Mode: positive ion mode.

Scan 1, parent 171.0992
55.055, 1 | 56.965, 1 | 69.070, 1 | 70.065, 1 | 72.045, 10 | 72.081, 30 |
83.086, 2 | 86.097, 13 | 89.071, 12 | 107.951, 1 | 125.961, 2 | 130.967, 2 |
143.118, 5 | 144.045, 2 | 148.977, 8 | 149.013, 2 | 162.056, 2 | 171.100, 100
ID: Unknown. It comes off at 83 s.

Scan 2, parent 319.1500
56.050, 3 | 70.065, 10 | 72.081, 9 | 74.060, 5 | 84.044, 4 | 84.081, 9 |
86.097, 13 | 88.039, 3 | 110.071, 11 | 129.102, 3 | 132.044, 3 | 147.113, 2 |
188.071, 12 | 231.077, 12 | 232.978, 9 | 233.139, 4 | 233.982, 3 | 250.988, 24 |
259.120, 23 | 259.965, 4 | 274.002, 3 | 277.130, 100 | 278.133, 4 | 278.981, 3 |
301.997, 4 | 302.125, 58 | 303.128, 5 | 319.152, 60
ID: Tentative composition C14H19N6O3+. A better scan would help confirm this. It comes off at 84 s.
Fragment ions: 70.065 C4H8N+ | 72.081 C4H10N+ | 74.060 C3H8NO+ | 84.081 C5H10N+ | 86.097 C5H12N+ | 110.071 C5H8N3+ | 188.071 C11H10NO2+ | 231.077 C12H11N2O3+ (C2H8N4 lost) | 259.120 C13H15N4O2+ (CH4N2O lost) | 277.130 C13H17N4O3+ (CH2N2 lost) | 302.125 C14H16N5O3+ (NH3 lost) | 319.152 C14H19N6O3+ precursor

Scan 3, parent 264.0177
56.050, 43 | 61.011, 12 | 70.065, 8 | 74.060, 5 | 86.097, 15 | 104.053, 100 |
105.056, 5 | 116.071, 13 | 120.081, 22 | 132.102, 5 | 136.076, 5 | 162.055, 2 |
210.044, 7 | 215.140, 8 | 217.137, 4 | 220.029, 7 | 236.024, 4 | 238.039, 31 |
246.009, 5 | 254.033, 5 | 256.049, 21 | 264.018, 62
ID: Fragments with one fitting formula: 70.065 C4H8N+, 56.050 C3H6N+. It comes off at 84 s.

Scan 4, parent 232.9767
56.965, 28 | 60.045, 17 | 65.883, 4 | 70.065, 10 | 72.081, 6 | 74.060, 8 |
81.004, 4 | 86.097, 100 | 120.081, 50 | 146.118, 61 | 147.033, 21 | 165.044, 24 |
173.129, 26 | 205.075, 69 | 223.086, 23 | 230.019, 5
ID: Not annotated. It comes off at 85 s.

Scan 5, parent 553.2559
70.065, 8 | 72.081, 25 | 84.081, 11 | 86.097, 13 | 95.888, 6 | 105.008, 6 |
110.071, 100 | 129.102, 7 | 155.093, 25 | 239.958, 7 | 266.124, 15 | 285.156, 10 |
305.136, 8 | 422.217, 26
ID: Tentative composition C23H37N8O6S+. It comes off at 86 s.
Fragment ions: 70.065 C4H8N+ | 72.081 C4H10N+ | 84.081 C5H10N+ | 86.097 C5H12N+ | 110.071 C5H8N3+ | 129.102 C6H13N2O+ | 155.093 C6H11N4O+ | 266.124 C11H16N5O3+ | 285.156 C12H21N4O4+

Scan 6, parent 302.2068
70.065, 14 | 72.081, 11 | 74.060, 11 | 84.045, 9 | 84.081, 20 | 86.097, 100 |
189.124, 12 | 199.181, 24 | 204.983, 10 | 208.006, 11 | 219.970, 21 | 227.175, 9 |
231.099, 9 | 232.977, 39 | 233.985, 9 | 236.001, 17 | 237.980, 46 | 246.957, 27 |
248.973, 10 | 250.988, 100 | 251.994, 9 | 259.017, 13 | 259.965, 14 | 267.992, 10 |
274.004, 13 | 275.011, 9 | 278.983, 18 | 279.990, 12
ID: Composition C14H28N3O4+; not identified further. A better scan would help confirm this. Much of the strong signal is not assigned to this ion. It comes off at 86 s.

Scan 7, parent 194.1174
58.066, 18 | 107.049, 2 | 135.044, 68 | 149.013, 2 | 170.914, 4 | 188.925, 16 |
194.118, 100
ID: [M]+ of C11H16NO2; a weak lead is (4-carboxyphenyl)methyl-trimethylazanium, C[N+](C)(C)Cc1ccc(C(=O)O)cc1 or something close to it. It comes off at 86 s.
Chance of each structure for C11H16NO2 [M]+: 0.43 (4-carboxyphenyl)methyl-trimethylazanium, C[N+](C)(C)Cc1ccc(C(=O)O)cc1 | 0.03 (3-carboxyphenyl)methyl-trimethylazanium, C[N+](C)(C)Cc1cccc(C(=O)O)c1 | 0.54 other
Fragment ions: 58.066 C3H8N+ | 135.044 C8H7O2+ (C3H9N lost) | 194.118 C11H16NO2+ precursor

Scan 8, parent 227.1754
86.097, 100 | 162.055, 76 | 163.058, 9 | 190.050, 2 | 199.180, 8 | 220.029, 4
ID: Tentative composition C12H23N2O2+. It comes off at 92 s.
Chance of each structure: 0.07 Cyclo(L-leucyl-leucyl), CC(C)CC1NC(=O)C(CC(C)C)NC1=O as [M+H]+ | 0.05 Leucylleucine, CC(C)CC(N)C(=O)NC(CC(C)C)C(=O)O as [M+H-H2O]+ | 0.88 other
Fragment ions: 86.097 C5H12N+ | 199.180 C11H23N2O+ (CO lost)

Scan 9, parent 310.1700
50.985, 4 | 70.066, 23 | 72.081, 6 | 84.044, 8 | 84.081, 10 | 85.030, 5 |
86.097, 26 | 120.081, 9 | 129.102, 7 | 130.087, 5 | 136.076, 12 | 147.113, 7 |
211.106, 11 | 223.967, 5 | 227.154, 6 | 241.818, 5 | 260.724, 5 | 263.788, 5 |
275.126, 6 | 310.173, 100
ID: Fragments with one fitting formula: 136.076 C8H10NO+, 130.087 C6H12NO2+, 120.081 C8H10N+, 86.097 C5H12N+, 84.081 C5H10N+, 84.044 C4H6NO+, 72.081 C4H10N+, 70.066 C4H8N+. Possible markers: 136.076 (tyrosine immonium), 120.081 (phenylalanine immonium), 86.097 (leucine or isoleucine immonium). It comes off at 92 s.

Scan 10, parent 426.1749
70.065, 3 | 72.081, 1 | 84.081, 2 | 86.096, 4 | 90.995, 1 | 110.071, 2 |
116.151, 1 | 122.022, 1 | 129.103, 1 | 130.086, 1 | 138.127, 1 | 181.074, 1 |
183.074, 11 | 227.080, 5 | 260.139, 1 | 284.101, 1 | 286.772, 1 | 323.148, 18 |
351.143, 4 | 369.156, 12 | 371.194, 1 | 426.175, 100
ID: Likely formula C19H25N5O5 ([M+Na]+, ion C19H25N5NaO5+). Likely class: Polypeptides. It comes off at 100 s.
Chance of each structure for C19H25N5O5 [M+Na]+: 0.21 CC(N)C(=O)NC(C)C(=O)NC(Cc1c[nH]c2ccccc12)C(=O)NCC(=O)O (in silico) | 0.79 other
Fragment ions: 70.065 C4H8N+ | 72.081 C4H10N+ | 84.081 C5H10N+ | 86.096 C5H12N+ | 110.071 C5H8N3+ | 122.022 C4H5NNaO2+ | 129.103 C6H13N2O+ | 130.086 C6H12NO2+ | 181.074 C10H10N2Na+ | 183.074 C6H12N2NaO3+ | 227.080 C11H12N2NaO2+ | 260.139 C14H18N3O2+ | 284.101 C13H15N3NaO3+ | 323.148 C16H20N4NaO2+ | 351.143 C17H20N4NaO3+ (C2H5NO2 lost) | 369.156 C19H21N4O4+ (H4NNaO lost) | 426.175 C19H25N5NaO5+ precursor

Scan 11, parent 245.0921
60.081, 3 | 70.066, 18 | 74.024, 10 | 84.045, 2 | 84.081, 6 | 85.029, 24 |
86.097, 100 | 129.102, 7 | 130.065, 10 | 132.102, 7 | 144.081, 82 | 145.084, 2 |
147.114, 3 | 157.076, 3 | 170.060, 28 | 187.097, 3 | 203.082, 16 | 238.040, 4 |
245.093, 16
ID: Tentative composition C13H13N2O3+. May be an in-source fragment. It comes off at 100 s.
Fragment ions: 70.066 C4H8N+ | 74.024 C2H4NO2+ | 85.029 C4H5O2+ | 130.065 C9H8N+ | 144.081 C10H10N+ | 170.060 C11H8NO+ (C2H5NO2 lost) | 203.082 C11H11N2O2+ (C2H2O lost) | 245.093 C13H13N2O3+ precursor

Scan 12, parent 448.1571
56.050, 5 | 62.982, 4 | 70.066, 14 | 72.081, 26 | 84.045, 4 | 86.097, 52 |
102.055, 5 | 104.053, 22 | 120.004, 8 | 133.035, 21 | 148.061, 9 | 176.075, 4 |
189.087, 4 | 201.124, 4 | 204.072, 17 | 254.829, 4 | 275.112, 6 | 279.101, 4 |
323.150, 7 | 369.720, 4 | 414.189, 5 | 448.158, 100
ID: Tentative formulas, best first: C18H30N3O6S2+, score 0.22. Fragments with one fitting formula: 148.061 C5H10NO4+, 102.055 C4H8NO2+, 86.097 C5H12N+, 84.045 C4H6NO+, 72.081 C4H10N+, 70.066 C4H8N+, 56.050 C3H6N+. Possible markers: 86.097 (leucine or isoleucine immonium), 70.066 (proline immonium). It comes off at 101 s.

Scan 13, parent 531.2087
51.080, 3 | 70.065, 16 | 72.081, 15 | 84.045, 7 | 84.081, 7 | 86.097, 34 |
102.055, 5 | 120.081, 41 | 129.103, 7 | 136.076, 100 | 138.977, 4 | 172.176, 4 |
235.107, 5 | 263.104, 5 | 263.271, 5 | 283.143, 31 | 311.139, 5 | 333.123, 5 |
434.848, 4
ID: Likely formula C25H30N4O9 ([M+H]+, ion C25H31N4O9+). A better scan would help confirm this. It comes off at 103 s.
Chance of each structure for C25H30N4O9 [M+H]+: 0.17 NC(Cc1ccc(O)cc1)C(=O)NC(CCC(=O)O)C(=O)NCC(=O)NC(Cc1ccc(O)cc1)C(=O)O (in silico) | 0.83 other
Fragment ions: 70.065 C4H8N+ | 72.081 C4H10N+ | 84.045 C4H6NO+ | 84.081 C5H10N+ | 86.097 C5H12N+ | 102.055 C4H8NO2+ | 120.081 C8H10N+ | 129.103 C6H13N2O+ | 136.076 C8H10NO+ | 235.107 C12H15N2O3+ | 263.104 C13H15N2O4+ | 283.143 C17H19N2O2+ | 311.139 C18H19N2O3+ | 333.123 C20H17N2O3+

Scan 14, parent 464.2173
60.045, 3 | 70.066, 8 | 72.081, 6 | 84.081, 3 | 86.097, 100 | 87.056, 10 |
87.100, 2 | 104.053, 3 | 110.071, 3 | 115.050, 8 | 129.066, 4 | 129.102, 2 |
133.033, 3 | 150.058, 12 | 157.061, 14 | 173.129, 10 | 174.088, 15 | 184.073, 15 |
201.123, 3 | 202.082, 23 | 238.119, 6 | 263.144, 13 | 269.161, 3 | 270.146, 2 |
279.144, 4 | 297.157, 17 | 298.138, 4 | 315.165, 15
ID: Likely formula C18H33N5O7S ([M+H]+, ion C18H34N5O7S+). It comes off at 105 s.
Chance of each structure for C18H33N5O7S [M+H]+: 0.10 CCC(C)C(NC(=O)C(CO)NC(=O)C(N)CC(N)=O)C(=O)NC(CCSC)C(=O)O (in silico) | 0.06 CSCCC(NC(=O)C(CC(C)C)NC(=O)C(CO)NC(=O)C(N)CC(N)=O)C(=O)O (in silico) | 0.84 other
Fragment ions: 70.066 C4H8N+ | 72.081 C4H10N+ | 86.097 C5H12N+ | 87.056 C3H7N2O+ | 115.050 C4H7N2O2+ | 150.058 C5H12NO2S+ | 157.061 C6H9N2O3+ | 173.129 C8H17N2O2+ | 174.088 C6H12N3O3+ | 184.073 C7H10N3O3+ | 202.082 C7H12N3O4+ | 238.119 C11H16N3O3+ | 263.144 C11H23N2O3S+ | 297.157 C13H21N4O4+ | 298.138 C17H20N3S+

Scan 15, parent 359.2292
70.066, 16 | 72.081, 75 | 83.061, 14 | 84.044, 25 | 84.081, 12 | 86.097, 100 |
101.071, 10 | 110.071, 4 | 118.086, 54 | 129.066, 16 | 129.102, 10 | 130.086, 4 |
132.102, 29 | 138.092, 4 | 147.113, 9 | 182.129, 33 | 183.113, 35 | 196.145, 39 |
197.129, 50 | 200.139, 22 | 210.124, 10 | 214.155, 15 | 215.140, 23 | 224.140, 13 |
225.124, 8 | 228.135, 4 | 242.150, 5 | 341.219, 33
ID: [M+H]+ of C16H30N4O5; a weak lead is Gln-Val-Leu, CC(C)CC(NC(=O)C(NC(=O)C(N)CCC(N)=O)C(C)C)C(=O)O or something close to it. It comes off at 106 s.
Chance of each structure for C16H30N4O5 [M+H]+: 0.17 Gln-Val-Leu, CC(C)CC(NC(=O)C(NC(=O)C(N)CCC(N)=O)C(C)C)C(=O)O | 0.10 Gln-Val-Ile, CCC(C)C(NC(=O)C(NC(=O)C(N)CCC(N)=O)C(C)C)C(=O)O | 0.05 Gln-Leu-Val, CC(C)CC(NC(=O)C(N)CCC(N)=O)C(=O)NC(C(=O)O)C(C)C | 0.68 other
Fragment ions: 70.066 C4H8N+ | 72.081 C4H10N+ | 83.061 C4H7N2+ | 84.044 C4H6NO+ | 84.081 C5H10N+ | 86.097 C5H12N+ | 101.071 C4H9N2O+ | 110.071 C5H8N3+ | 118.086 C5H12NO2+ | 129.066 C5H9N2O2+ | 129.102 C6H13N2O+ | 130.086 C6H12NO2+ | 132.102 C6H14NO2+ | 147.113 C6H15N2O2+ | 182.129 C9H16N3O+ | 183.113 C9H15N2O2+ | 196.145 C10H18N3O+ | 197.129 C10H17N2O2+ | 200.139 C9H18N3O2+ | 210.124 C10H16N3O2+ | 214.155 C10H20N3O2+ | 215.140 C10H19N2O3+ | 224.140 C11H18N3O2+ | 225.124 C11H17N2O3+ | 228.135 C10H18N3O3+ | 242.150 C11H20N3O3+ | 341.219 C16H29N4O4+ (H2O lost)

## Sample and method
Species: Mus musculus
Acquired on: Q Exactive
Method: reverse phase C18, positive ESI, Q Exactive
Material: colon
Extract: methanol-water (1:1)
Project: ABX 3D Mouse Plates 1-16
Accession: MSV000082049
